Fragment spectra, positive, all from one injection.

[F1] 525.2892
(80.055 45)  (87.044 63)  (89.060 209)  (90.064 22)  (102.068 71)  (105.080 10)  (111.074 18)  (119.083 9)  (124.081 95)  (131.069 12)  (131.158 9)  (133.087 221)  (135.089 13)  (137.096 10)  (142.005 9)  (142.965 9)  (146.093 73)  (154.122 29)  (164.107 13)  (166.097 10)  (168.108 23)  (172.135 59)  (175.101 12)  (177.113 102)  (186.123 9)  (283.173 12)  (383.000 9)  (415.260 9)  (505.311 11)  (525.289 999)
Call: The ion is C22H46NaO12+. Another ion of the same compound would help confirm this. Observed at 0.8 min.

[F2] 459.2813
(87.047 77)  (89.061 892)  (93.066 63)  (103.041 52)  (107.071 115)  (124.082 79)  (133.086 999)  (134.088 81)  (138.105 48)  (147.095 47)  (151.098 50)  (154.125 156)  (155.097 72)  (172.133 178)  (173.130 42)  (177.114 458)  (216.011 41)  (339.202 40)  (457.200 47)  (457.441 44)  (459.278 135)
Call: The ion is C20H43O11+. A better scan would help confirm this. Observed at 0.8 min.

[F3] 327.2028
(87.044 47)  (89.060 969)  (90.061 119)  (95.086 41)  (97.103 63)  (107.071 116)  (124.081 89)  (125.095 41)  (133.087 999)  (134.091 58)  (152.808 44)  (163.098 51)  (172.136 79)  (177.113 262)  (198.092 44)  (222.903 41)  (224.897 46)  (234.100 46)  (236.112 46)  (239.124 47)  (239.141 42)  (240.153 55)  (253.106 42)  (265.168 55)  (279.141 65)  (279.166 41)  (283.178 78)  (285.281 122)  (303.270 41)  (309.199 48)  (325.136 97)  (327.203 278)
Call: C14H30O8, seen as [M+H]+; assigned to heptaethylene glycol, OCCOCCOCCOCCOCCOCCOCCO. A better scan would help confirm this. Estimated probability 0.93. Observed at 0.8 min.
Assigned peaks: m/z 87.044 C4H7O2+ | m/z 89.060 C4H9O2+ | m/z 95.086 C7H11+ | m/z 133.087 C6H13O3+ | m/z 327.203 precursor
Chance of each structure for C14H30O8 [M+H]+: heptaethylene glycol, OCCOCCOCCOCCOCCOCCOCCO 0.93 | none of these 0.07

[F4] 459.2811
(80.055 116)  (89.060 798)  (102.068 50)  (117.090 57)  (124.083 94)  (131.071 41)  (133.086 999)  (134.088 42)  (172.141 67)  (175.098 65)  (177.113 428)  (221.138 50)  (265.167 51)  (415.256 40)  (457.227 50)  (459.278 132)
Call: Likely decaethylene glycol, OCCOCCOCCOCCOCCOCCOCCOCCOCCOCCO (C20H42O11, [M+H]+). Likely class: Organooxygen compounds. A better scan would help confirm this. Estimated probability 0.79. Observed at 0.9 min.
Assigned peaks: m/z 89.060 C4H9O2+ | m/z 117.090 C6H13O2+ | m/z 133.086 C6H13O3+ | m/z 221.138 C10H21O5+ | m/z 459.278 precursor
Chance of each structure for C20H42O11 [M+H]+: decaethylene glycol, OCCOCCOCCOCCOCCOCCOCCOCCOCCOCCO 0.79 | none of these 0.21

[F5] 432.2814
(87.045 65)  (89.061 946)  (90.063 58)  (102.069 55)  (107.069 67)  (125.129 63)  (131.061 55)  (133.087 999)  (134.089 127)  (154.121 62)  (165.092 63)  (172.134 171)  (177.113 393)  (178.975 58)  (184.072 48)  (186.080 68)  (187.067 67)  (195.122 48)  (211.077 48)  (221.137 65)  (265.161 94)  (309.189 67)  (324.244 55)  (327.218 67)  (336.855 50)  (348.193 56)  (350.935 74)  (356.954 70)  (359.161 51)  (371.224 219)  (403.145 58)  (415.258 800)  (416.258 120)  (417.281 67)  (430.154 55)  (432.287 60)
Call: Tentative composition C18H42NO10+. Another ion of the same compound would help confirm this. Observed at 0.9 min.

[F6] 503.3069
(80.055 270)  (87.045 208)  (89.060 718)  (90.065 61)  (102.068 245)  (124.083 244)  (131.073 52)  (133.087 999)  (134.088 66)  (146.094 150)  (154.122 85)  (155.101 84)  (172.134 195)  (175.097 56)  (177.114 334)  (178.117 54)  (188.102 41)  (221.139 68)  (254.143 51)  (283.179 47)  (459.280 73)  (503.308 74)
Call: The ion is C22H47O12+. A better scan would help confirm this. Observed at 0.9 min.

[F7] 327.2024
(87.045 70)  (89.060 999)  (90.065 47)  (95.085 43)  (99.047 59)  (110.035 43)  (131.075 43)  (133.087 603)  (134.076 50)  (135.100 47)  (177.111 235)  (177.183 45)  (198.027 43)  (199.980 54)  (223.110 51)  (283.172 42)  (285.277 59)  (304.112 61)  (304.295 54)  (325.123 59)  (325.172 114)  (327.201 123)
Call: [M+H]+ of C14H30O8; best candidate, uncertain: heptaethylene glycol, OCCOCCOCCOCCOCCOCCOCCO. Likely class: Organooxygen compounds. Estimated probability 0.58. Observed at 0.9 min.
Assigned peaks: m/z 89.060 C4H9O2+ | m/z 95.085 C7H11+ | m/z 177.111 C8H17O4+ | m/z 327.201 precursor
Chance of each structure for C14H30O8 [M+H]+: heptaethylene glycol, OCCOCCOCCOCCOCCOCCOCCO 0.58 | none of these 0.42

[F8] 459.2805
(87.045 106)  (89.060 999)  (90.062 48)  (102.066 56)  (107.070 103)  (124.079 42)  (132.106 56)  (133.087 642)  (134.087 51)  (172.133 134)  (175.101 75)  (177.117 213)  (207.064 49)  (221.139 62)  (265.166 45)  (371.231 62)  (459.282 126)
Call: Likely decaethylene glycol, OCCOCCOCCOCCOCCOCCOCCOCCOCCOCCO (C20H42O11, [M+H]+). Likely class: Organooxygen compounds. A better scan would help confirm this. Estimated probability 0.75. Observed at 0.9 min.
Assigned peaks: m/z 87.045 C4H7O2+ | m/z 89.060 C4H9O2+ | m/z 107.070 C4H11O3+ | m/z 133.087 C6H13O3+ | m/z 207.064 C11H11O4+ | m/z 221.139 C10H21O5+ | m/z 459.282 precursor
Chance of each structure for C20H42O11 [M+H]+: decaethylene glycol, OCCOCCOCCOCCOCCOCCOCCOCCOCCOCCO 0.75 | none of these 0.25

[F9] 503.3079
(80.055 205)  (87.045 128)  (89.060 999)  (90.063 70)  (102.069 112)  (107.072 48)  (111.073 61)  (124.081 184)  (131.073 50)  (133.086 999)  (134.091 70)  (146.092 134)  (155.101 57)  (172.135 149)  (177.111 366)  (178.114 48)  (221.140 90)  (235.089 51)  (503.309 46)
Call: Likely undecaethylene glycol, OCCOCCOCCOCCOCCOCCOCCOCCOCCOCCOCCO (C22H46O12, [M+H]+). A better scan would help confirm this. Estimated probability 0.78. Observed at 0.9 min.
Assigned peaks: m/z 89.060 C4H9O2+ | m/z 133.086 C6H13O3+ | m/z 177.111 C8H17O4+ | m/z 503.309 precursor
Chance of each structure for C22H46O12 [M+H]+: undecaethylene glycol, OCCOCCOCCOCCOCCOCCOCCOCCOCCOCCOCCO 0.78 | none of these 0.22

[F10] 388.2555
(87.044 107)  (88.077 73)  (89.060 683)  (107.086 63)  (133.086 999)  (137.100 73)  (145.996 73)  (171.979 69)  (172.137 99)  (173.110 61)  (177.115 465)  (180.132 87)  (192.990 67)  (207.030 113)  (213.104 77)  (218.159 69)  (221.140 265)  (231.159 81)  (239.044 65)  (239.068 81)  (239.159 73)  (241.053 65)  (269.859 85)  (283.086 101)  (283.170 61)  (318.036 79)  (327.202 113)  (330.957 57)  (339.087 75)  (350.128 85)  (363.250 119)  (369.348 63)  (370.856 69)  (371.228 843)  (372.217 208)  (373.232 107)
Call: Tentative composition C16H38NO9+. A better scan would help confirm this. Estimated probability 0.73. Observed at 0.9 min.
Assigned peaks: m/z 87.044 C4H7O2+ | m/z 89.060 C4H9O2+ | m/z 107.086 C8H11+ | m/z 133.086 C6H13O3+ | m/z 177.115 C11H15NO+• | m/z 327.202 C14H31O8+ (loss of C2H7NO) | m/z 371.228 C16H35O9+ (loss of NH3)

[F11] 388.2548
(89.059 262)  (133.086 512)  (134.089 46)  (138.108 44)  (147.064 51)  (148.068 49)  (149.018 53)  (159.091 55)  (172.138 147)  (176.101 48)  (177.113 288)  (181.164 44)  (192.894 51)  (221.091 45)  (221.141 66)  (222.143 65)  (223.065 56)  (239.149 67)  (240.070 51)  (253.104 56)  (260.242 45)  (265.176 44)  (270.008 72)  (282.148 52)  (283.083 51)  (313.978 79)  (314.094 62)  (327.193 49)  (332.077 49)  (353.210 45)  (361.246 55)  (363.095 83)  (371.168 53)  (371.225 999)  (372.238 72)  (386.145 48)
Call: Tentative composition C16H38NO9+. Estimated probability 0.69. Observed at 0.9 min.
Assigned peaks: m/z 89.059 C4H9O2+ | m/z 133.086 C6H13O3+ | m/z 147.064 C6H11O4+ | m/z 177.113 C11H15NO+• | m/z 239.149 C10H23O6+ | m/z 371.225 C16H35O9+ (loss of NH3)

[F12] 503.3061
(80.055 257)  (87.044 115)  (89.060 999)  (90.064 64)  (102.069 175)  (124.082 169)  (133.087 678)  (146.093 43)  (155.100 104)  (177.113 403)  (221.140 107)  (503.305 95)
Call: The ion is C22H47O12+. A better scan would help confirm this. Observed at 0.9 min.

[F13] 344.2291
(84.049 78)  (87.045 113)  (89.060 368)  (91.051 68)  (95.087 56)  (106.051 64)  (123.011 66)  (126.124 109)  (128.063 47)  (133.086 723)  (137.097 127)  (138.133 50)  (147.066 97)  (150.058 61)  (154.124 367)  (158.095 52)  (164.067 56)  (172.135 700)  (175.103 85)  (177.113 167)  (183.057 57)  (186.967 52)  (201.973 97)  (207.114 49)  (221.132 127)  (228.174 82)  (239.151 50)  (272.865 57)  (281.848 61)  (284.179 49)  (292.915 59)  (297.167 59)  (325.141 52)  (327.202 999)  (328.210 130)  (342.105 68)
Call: [M+NH4]+ of C14H30O8; best candidate, uncertain: heptaethylene glycol, OCCOCCOCCOCCOCCOCCOCCO. A better scan would help confirm this. Estimated probability 0.53. Observed at 0.9 min.
Assigned peaks: m/z 89.060 C4H9O2+ | m/z 133.086 C6H13O3+ | m/z 137.097 C9H13O+ | m/z 177.113 C11H15NO+• | m/z 327.202 C14H31O8+ (loss of NH3)
Chance of each structure for C14H30O8 [M+NH4]+: heptaethylene glycol, OCCOCCOCCOCCOCCOCCOCCO 0.53 | none of these 0.47

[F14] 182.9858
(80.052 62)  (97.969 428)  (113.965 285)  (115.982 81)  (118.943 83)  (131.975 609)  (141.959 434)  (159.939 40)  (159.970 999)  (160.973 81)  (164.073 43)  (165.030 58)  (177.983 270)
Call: Reads as inorganic or metal-containing ion. Estimated probability 0.80. Observed at 0.9 min.

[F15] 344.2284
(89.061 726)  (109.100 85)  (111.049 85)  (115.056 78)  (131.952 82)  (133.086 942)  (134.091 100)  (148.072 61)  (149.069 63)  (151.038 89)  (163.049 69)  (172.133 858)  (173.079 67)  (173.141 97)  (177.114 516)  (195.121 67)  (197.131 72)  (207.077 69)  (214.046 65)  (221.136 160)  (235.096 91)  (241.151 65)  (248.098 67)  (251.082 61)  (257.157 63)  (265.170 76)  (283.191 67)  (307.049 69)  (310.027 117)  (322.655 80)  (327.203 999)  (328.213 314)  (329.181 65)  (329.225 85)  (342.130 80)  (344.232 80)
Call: Tentative composition C14H34NO8+. A better scan would help confirm this. Observed at 0.9 min.

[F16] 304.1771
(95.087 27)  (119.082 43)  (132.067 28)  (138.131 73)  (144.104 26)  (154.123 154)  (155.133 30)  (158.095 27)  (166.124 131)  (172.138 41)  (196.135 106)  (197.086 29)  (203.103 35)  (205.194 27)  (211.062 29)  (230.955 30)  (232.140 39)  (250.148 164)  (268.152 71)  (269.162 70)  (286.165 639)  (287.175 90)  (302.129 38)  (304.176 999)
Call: Likely formula C14H25NO6 ([M+H]+, ion C14H26NO6+). A better scan would help confirm this. Estimated probability 0.91. Observed at 0.9 min.
Assigned peaks: m/z 154.123 C9H16NO+ | m/z 269.162 C14H23NO4+• | m/z 286.165 C14H24NO5+ (loss of H2O) | m/z 304.176 precursor
Chance of each structure for C14H25NO6 [M+H]+: O=C(O)CC1(CNCC2(O)OCC(O)C2O)CCCCC1 (in silico) 0.13 | CC(C)CC1CC(=O)N(CC2(O)OCC(O)C(O)C2O)C1 0.03 | none of these 0.84

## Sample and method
Organism or sample type: Homo sapiens
Acquired on: maXis
Study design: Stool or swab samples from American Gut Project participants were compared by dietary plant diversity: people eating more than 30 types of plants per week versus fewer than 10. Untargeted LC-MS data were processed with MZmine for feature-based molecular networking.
Method: maXis QTOF LC-MS
Project: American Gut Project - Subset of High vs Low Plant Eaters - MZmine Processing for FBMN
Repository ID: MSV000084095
